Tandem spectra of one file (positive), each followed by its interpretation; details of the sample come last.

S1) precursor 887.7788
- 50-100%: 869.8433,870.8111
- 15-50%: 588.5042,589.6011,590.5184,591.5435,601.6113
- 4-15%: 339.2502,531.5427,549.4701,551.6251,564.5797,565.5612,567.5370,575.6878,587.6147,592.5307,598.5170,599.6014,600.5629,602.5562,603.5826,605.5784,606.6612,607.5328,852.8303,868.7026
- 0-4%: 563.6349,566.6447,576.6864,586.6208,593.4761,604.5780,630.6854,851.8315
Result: Best ion formula, uncertain: C55H103N2O6+. This ion alone may not settle the call. tR 1625 s.

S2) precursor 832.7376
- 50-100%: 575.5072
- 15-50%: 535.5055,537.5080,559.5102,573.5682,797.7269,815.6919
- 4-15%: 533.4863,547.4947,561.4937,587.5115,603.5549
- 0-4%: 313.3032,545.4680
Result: Composition C52H98NO6+; not identified further. tR 1617 s.

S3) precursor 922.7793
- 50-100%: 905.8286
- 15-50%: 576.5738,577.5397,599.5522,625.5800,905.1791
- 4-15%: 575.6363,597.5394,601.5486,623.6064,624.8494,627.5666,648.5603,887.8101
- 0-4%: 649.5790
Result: Best ion formula, uncertain: C59H104NO6+. A better scan would help confirm this. Some main peaks are unassigned, so the spectrum may be mixed. tR 1608 s.

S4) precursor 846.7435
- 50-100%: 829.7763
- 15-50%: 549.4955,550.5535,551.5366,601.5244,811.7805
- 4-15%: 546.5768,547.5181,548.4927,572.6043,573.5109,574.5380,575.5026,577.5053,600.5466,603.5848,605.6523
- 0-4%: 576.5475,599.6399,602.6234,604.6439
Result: Best ion formula, uncertain: C53H98NO6+. The selected precursor is its M+2 isotope peak. tR 1606 s.

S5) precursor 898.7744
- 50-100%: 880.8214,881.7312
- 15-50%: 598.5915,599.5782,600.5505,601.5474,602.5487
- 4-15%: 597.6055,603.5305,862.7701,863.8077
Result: Composition C57H102NO6+; not identified further. The selected precursor is its M+2 isotope peak. tR 1610 s.

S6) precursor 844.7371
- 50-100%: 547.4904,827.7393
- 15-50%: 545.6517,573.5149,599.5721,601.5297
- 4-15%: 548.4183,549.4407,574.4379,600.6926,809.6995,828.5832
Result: Best ion formula, uncertain: C53H98NO6+. Likely class: Glycerolipids. (p = 0.86). tR 1592 s.
Annotated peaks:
827.7393 = C53H97NO5+•
809.6995 = C53H93O5+ (loss of H2O + NH3)
547.4904 = C32H67O6+

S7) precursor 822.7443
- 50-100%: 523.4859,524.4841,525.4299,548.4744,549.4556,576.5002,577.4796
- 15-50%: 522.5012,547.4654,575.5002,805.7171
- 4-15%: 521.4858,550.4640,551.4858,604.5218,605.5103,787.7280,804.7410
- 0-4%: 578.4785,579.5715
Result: Composition C51H98NO6+; not identified further. The selected precursor is its M+2 isotope peak. tR 1624 s.

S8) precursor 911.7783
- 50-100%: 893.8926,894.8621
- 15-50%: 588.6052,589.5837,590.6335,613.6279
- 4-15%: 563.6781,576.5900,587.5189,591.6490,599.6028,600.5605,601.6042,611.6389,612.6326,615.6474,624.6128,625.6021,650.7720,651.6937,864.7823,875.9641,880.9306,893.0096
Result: Composition C57H103N2O6+; not identified further. This ion alone may not settle the call. tR 1604 s.

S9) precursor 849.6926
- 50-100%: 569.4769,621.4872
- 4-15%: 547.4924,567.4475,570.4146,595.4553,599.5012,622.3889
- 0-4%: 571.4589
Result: Best ion formula, uncertain: C53H94NaO6+. tR 1596 s.
Annotated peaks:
621.4872 = C39H66NaO4+
547.4924 = C32H67O6+

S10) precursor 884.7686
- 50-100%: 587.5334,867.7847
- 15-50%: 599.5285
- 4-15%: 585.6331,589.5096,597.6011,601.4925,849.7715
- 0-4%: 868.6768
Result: Best ion formula, uncertain: C56H102NO6+. Some main peaks are unassigned, so the spectrum may be mixed. tR 1613 s.

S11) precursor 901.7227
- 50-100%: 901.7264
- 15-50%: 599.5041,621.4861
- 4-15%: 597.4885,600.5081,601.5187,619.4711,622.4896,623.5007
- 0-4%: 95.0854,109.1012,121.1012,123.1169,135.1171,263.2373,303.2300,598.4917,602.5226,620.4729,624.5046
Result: Best ion formula, uncertain: C57H98NaO6+. tR 1603 s.
Annotated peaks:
901.7264 = C57H98NaO6+ (precursor)
599.5041 = C39H67O4+
597.4885 = C39H65O4+
303.2300 = C18H32NaO2+
263.2373 = C18H31O+
123.1169 = C9H15+
121.1012 = C9H13+
109.1012 = C8H13+
95.0854 = C7H11+

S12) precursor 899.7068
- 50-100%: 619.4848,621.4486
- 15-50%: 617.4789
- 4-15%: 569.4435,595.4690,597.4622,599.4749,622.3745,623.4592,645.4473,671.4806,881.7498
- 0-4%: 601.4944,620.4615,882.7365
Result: Best ion formula, uncertain: C57H96NaO6+. tR 1585 s.
Annotated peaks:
645.4473 = C40H62NaO5+
617.4789 = C38H65O6+
597.4622 = C40H62NaO2+

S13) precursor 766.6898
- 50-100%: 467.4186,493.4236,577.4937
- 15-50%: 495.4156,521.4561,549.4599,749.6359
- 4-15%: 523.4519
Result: Composition C47H92NO6+; not identified further. tR 1588 s.

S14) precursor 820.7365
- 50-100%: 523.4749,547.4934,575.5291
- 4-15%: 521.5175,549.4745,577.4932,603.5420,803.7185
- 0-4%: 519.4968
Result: Composition C51H98NO6+; not identified further. Likely class: Glycerolipids. A better scan would help confirm this. (p = 0.98). tR 1628 s.
Annotated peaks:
575.5291 = C37H69NO3+•
547.4934 = C32H67O6+

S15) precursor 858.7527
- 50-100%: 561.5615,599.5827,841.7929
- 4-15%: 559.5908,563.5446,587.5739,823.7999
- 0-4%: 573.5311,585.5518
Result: Composition C54H100NO6+; not identified further. Likely class: Glycerolipids. A better scan would help confirm this. (p = 0.97). tR 1612 s.
Annotated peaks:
587.5739 = C40H75O2+
561.5615 = C38H73O2+

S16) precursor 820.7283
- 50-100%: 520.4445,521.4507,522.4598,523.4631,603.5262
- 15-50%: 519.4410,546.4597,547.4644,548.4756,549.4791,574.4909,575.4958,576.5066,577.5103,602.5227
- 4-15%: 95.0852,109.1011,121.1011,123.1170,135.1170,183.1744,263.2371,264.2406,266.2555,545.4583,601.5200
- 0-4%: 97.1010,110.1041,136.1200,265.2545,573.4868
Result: Best ion formula, uncertain: C51H96NO6+. The selected precursor is its M+2 isotope peak. tR 1592 s.

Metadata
Organism: Homo sapiens
Material: plasma
Extract: modified Folch chloroform/methanol
Method: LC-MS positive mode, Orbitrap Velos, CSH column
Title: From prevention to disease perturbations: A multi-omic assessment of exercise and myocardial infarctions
